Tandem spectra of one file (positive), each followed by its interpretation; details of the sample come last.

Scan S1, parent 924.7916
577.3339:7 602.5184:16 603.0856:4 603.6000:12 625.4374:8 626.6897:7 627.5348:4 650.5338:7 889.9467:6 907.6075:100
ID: Best ion formula, uncertain: C59H106NO6+. This scan alone may not settle the call. Much of the strong signal is not assigned to this ion. Retention time: 1395 s.

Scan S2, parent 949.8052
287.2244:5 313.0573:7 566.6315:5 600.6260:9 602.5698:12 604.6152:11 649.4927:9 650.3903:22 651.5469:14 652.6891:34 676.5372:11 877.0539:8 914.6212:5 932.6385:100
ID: Best ion formula, uncertain: C61H106NO6+. What was isolated is the M+1 isotope of that ion. Retention time: 1399 s.

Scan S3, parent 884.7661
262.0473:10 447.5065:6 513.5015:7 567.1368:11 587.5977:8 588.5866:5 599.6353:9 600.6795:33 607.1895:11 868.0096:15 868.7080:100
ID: Best ion formula, uncertain: C56H102NO6+. This scan alone may not settle the call. Much of the strong signal is not assigned to this ion. Retention time: 1399 s.

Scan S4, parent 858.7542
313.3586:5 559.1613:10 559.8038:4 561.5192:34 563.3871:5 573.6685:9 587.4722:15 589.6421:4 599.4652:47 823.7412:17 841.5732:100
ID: Best ion formula, uncertain: C54H100NO6+. This scan alone may not settle the call. Much of the strong signal is not assigned to this ion. Retention time: 1404 s.

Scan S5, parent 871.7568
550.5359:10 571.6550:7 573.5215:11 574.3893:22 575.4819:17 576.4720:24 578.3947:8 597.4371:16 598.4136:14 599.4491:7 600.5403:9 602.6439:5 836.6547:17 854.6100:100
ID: Best ion formula, uncertain: C55H100NO6+. What was isolated is the M+1 isotope of that ion. Retention time: 1411 s.

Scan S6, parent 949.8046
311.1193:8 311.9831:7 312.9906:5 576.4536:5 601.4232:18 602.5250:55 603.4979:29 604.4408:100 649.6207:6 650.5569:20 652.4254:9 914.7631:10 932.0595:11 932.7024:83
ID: Best ion formula, uncertain: C61H106NO6+. What was isolated is the M+1 isotope of that ion. Retention time: 1440 s.

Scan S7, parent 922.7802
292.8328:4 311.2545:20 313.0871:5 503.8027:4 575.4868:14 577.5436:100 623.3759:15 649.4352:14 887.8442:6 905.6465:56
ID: Best ion formula, uncertain: C59H104NO6+. This scan alone may not settle the call. Estimated probability 0.77. Retention time: 1466 s.
Peak formulas, by exact mass: 575.4868 = C40H63O2+

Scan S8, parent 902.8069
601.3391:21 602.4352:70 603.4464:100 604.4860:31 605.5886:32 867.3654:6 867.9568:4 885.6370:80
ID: Best ion formula, uncertain: C57H106NO6+. What was isolated is the M+2 isotope of that ion. Retention time: 1479 s.

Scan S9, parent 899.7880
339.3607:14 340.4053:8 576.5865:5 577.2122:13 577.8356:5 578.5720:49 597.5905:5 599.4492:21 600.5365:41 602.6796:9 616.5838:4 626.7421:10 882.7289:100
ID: Best ion formula, uncertain: C57H104NO6+. What was isolated is the M+1 isotope of that ion. Retention time: 1501 s.

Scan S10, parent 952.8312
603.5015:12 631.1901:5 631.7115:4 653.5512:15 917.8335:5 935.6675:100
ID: Best ion formula, uncertain: C61H110NO6+. Much of the strong signal is not assigned to this ion. Retention time: 1533 s.

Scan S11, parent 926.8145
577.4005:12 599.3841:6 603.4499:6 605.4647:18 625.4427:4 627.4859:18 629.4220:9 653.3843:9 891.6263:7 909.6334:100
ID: Best ion formula, uncertain: C59H106NO6+. What was isolated is the M+2 isotope of that ion. Retention time: 1536 s.

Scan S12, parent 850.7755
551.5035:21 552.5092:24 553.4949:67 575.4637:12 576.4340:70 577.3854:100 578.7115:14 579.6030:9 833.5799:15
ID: Best ion formula, uncertain: C53H102NO6+. What was isolated is the M+2 isotope of that ion. Retention time: 1536 s.

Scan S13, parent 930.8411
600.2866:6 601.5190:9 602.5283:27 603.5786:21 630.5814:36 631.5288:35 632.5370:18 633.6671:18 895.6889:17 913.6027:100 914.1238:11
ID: Best ion formula, uncertain: C59H112NO6+. Retention time: 1563 s.

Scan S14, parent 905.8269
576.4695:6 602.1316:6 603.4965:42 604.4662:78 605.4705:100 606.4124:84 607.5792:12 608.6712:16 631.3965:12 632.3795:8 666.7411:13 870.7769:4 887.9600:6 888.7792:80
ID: Best ion formula, uncertain: C57H110NO6+. What was isolated is the M+1 isotope of that ion. Retention time: 1566 s.

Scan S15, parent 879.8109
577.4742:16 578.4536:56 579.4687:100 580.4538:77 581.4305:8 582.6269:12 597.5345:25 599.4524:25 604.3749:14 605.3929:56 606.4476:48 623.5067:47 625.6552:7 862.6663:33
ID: Best ion formula, uncertain: C55H108NO6+. What was isolated is the M+1 isotope of that ion. Retention time: 1592 s.

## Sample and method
Sample origin: Mus musculus
Acquired on: LTQ-FT Thermo Scientific
Study design: Lipid droplets were isolated from hepatocytes of mice that were fed normal chow, fasted, or fed a high-fat diet. Lipidomic profiles of triacylglycerols and phospholipids were compared to see how nutritional stress changes the lipid droplet lipidome.
Method: phospholipid positive mode LC-MS, FT-ICR
Treatment: fasted, normal chow diet
Genotype: wild type
Material: hepatocyte lipid droplets
Project: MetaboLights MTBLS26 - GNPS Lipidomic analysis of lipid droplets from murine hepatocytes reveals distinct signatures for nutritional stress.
